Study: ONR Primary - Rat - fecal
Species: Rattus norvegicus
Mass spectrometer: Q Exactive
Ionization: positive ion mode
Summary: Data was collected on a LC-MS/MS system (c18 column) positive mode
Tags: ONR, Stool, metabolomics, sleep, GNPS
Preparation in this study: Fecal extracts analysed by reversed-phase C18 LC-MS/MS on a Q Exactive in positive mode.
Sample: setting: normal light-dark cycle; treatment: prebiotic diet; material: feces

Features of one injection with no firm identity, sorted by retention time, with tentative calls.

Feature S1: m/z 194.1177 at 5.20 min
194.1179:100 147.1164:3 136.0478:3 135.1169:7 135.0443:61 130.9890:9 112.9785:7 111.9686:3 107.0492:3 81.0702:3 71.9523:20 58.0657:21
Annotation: Likely formula C11H16NO2 ([M]+, ion C11H16NO2+). (p = 0.80).
Fragment ions: 194.1179 precursor; 135.1169 C10H15+; 135.0443 C8H7O2+; 107.0492 C7H7O+; 81.0702 C6H9+; 58.0657 C3H8N+
Candidates for C11H16NO2 [M]+, with the chance of each: (4-carboxyphenyl)methyl-trimethylazanium, C[N+](C)(C)Cc1ccc(C(=O)O)cc1, p=0.48; (3-carboxyphenyl)methyl-trimethylazanium, C[N+](C)(C)Cc1cccc(C(=O)O)c1, p=0.03; other, p=0.49

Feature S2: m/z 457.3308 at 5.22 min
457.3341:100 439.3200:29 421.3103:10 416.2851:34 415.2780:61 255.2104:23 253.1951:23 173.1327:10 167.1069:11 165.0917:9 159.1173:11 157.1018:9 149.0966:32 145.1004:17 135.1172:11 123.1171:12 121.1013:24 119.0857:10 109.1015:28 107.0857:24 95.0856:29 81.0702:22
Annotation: Ion formula probably C29H45O4+. (p = 0.83).
Fragment ions: 457.3341 precursor; 439.3200 C29H43O3+; 421.3103 C29H41O2+; 255.2104 C19H27+; 253.1951 C19H25+; 173.1327 C13H17+; 167.1069 C10H15O2+; 165.0917 C10H13O2+; 159.1173 C12H15+; 157.1018 C12H13+; 149.0966 C10H13O+; 135.1172 C10H15+; 123.1171 C9H15+; 121.1013 C9H13+; 119.0857 C9H11+; 109.1015 C8H13+; 107.0857 C8H11+; 95.0856 C7H11+; 81.0702 C6H9+

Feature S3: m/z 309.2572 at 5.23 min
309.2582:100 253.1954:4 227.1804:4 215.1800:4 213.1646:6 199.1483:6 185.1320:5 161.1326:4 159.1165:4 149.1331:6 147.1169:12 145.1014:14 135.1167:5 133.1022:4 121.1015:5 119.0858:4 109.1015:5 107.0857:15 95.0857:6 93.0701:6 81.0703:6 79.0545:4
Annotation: Ion formula probably C23H33+. This scan alone may not settle the call. (p = 0.89).
Fragment ions: 309.2582 precursor; 253.1954 C19H25+; 227.1804 C17H23+; 215.1800 C16H23+; 213.1646 C16H21+; 199.1483 C15H19+; 185.1320 C14H17+; 161.1326 C12H17+; 159.1165 C12H15+; 149.1331 C11H17+; 147.1169 C11H15+; 145.1014 C11H13+; 135.1167 C10H15+; 133.1022 C10H13+; 121.1015 C9H13+; 119.0858 C9H11+; 109.1015 C8H13+; 107.0857 C8H11+; 95.0857 C7H11+; 93.0701 C7H9+; 81.0703 C6H9+; 79.0545 C6H7+

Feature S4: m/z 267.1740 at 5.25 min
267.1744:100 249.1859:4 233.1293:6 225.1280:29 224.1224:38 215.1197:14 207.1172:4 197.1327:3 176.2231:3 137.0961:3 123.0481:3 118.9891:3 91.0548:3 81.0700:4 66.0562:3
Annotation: Ion formula probably C19H23O+. This scan alone may not settle the call.

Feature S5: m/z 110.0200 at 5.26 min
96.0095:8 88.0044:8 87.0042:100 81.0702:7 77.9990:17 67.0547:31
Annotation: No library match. No formula scored well.

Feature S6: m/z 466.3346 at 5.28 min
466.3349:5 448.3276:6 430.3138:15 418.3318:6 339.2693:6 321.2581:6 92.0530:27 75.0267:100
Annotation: Tentatively CSCCNC(=O)CCC(C)C1CCC2C3CCC4CC(O)CCC4(C)C3CC(O)C12C or a related isomer (C27H47NO3S, [M+H]+). (p = 0.52).
Fragment ions: 466.3349 precursor; 430.3138 C27H44NOS+; 418.3318 C26H44NO3+; 339.2693 C24H35O+; 321.2581 C24H33+; 92.0530 C3H10NS+; 75.0267 C3H7S+
Candidates for C27H47NO3S [M+H]+, with the chance of each: CSCCNC(=O)CCC(C)C1CCC2C3CCC4CC(O)CCC4(C)C3CC(O)C12C, p=0.25; CSCCNC(=O)CCC(C)C1CCC2C3C(O)CC4CC(O)CCC4(C)C3CCC12C, p=0.19; other, p=0.56

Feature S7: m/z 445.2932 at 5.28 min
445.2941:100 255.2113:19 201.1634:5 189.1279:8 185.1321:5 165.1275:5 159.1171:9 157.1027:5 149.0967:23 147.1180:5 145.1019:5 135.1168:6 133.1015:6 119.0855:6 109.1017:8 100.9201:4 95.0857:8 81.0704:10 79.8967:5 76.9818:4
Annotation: Ion formula probably C27H41O5+. This scan alone may not settle the call. (p = 0.75).
Fragment ions: 445.2941 precursor; 255.2113 C19H27+; 201.1634 C15H21+; 189.1279 C13H17O+; 185.1321 C14H17+; 165.1275 C11H17O+; 159.1171 C12H15+; 149.0967 C10H13O+; 147.1180 C11H15+; 145.1019 C11H13+; 135.1168 C10H15+; 133.1015 C10H13+; 119.0855 C9H11+; 109.1017 C8H13+; 95.0857 C7H11+; 81.0704 C6H9+

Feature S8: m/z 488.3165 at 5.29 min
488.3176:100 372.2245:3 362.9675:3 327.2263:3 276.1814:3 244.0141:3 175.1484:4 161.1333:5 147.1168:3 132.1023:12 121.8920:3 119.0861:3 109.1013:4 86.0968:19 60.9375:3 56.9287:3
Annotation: Tentatively CSCCNC(=O)CCC(C)C1CCC2C3CCC4CC(O)CCC4(C)C3CC(O)C12C or a related isomer (C27H47NO3S, [M+Na]+). This ion alone may not settle the call. (p = 0.52).
Fragment ions: 488.3176 precursor; 175.1484 C13H19+; 161.1333 C12H17+; 147.1168 C11H15+; 132.1023 C6H14NO2+; 119.0861 C9H11+; 109.1013 C8H13+; 86.0968 C5H12N+

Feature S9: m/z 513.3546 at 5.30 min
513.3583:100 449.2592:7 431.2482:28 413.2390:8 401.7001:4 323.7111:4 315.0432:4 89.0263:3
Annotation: Ion formula probably C30H50NaO5+. This scan alone may not settle the call.

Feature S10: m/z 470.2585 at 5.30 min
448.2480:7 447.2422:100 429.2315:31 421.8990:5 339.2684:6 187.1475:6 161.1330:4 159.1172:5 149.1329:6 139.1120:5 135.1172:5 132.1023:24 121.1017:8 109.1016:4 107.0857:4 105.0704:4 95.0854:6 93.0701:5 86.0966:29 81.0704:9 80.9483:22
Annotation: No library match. No formula scored well. Fragments with one fitting formula: 149.1329 C11H17+, 132.1023 C6H14NO2+, 121.1017 C9H13+, 95.0854 C7H11+, 93.0701 C7H9+, 86.0966 C5H12N+, 81.0704 C6H9+.

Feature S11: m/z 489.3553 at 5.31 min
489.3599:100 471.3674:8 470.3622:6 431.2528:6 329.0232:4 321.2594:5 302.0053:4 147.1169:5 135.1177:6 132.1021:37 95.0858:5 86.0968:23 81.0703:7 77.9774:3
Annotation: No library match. No formula scored well. Fragments with one fitting formula: 147.1169 C11H15+, 135.1177 C10H15+, 132.1021 C6H14NO2+, 95.0858 C7H11+, 86.0968 C5H12N+, 81.0703 C6H9+.

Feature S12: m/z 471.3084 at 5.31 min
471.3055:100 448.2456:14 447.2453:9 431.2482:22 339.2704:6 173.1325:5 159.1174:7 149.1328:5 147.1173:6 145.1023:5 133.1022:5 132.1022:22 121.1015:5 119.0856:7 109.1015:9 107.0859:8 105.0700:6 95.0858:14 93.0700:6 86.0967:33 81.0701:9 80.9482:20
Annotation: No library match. No formula scored well. Fragments with one fitting formula: 173.1325 C13H17+, 159.1174 C12H15+, 149.1328 C11H17+, 147.1173 C11H15+, 133.1022 C10H13+, 132.1022 C6H14NO2+, 121.1015 C9H13+, 119.0856 C9H11+, 109.1015 C8H13+, 107.0859 C8H11+, 105.0700 C8H9+, 95.0858 C7H11+, 93.0700 C7H9+, 86.0967 C5H12N+, 81.0701 C6H9+.

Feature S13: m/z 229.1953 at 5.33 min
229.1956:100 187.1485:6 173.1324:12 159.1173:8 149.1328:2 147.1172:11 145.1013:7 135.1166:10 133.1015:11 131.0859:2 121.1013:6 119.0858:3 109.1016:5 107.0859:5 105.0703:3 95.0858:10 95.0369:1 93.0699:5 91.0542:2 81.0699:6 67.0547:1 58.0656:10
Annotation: Ion formula probably C17H25+. (p = 0.82).
Fragment ions: 229.1956 precursor; 187.1485 C14H19+; 173.1324 C13H17+; 159.1173 C12H15+; 149.1328 C11H17+; 147.1172 C11H15+; 145.1013 C11H13+; 135.1166 C10H15+; 133.1015 C10H13+; 131.0859 C10H11+; 121.1013 C9H13+; 119.0858 C9H11+; 109.1016 C8H13+; 107.0859 C8H11+; 105.0703 C8H9+; 95.0858 C7H11+; 93.0699 C7H9+; 91.0542 C7H7+; 81.0699 C6H9+; 67.0547 C5H7+
Candidates, with the chance of each: CC12CCCC(O)(C1)C1CC3(CCCC3)C1C(O)C2 as [M+H-2H2O]+, p=0.06; Acetylcedrene, CC(=O)C1=C(C)C2CC3(C1)C(C)CCC3C2(C)C as [M+H-H2O]+, p=0.05; other, p=0.89

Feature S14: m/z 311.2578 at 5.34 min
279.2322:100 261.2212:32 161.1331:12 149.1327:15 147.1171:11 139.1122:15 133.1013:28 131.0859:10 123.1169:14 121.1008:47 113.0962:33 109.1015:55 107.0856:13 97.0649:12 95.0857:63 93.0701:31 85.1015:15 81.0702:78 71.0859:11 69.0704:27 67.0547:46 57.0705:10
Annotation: Probably FA 18:2;O methyl ester, C19H34O3, as [M+H]+. (p = 0.74).
Fragment ions: 279.2322 C18H31O2+; 261.2212 C18H29O+; 161.1331 C12H17+; 149.1327 C11H17+; 147.1171 C11H15+; 139.1122 C9H15O+; 133.1013 C10H13+; 131.0859 C10H11+; 123.1169 C9H15+; 121.1008 C9H13+; 113.0962 C7H13O+; 109.1015 C8H13+; 107.0856 C8H11+; 97.0649 C6H9O+; 95.0857 C7H11+; 93.0701 C7H9+; 85.1015 C6H13+; 81.0702 C6H9+; 71.0859 C5H11+; 69.0704 C5H9+; 67.0547 C5H7+; 57.0705 C4H9+

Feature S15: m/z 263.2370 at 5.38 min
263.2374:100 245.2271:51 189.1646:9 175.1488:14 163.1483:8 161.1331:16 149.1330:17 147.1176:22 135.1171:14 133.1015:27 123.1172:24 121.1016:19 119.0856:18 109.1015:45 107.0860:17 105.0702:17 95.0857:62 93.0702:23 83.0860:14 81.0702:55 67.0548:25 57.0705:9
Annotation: Composition C18H31O+; not identified further. (p = 1.00).
Fragment ions: 263.2374 precursor; 245.2271 C18H29+; 189.1646 C14H21+; 175.1488 C13H19+; 163.1483 C12H19+; 161.1331 C12H17+; 149.1330 C11H17+; 147.1176 C11H15+; 135.1171 C10H15+; 133.1015 C10H13+; 123.1172 C9H15+; 121.1016 C9H13+; 119.0856 C9H11+; 109.1015 C8H13+; 107.0860 C8H11+; 105.0702 C8H9+; 95.0857 C7H11+; 93.0702 C7H9+; 83.0860 C6H11+; 81.0702 C6H9+; 67.0548 C5H7+; 57.0705 C4H9+
